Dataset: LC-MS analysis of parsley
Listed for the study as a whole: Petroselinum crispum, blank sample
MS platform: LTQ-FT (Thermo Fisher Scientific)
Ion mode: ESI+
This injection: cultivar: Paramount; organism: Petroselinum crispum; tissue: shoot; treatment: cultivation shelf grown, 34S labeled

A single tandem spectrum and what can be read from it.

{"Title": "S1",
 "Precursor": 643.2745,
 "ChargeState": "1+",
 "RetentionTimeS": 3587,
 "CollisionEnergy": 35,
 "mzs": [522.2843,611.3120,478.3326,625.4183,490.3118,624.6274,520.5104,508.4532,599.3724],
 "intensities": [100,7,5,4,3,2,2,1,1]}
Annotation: Formula candidates: C25H48N4O11PS+ (59% of fragment height). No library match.
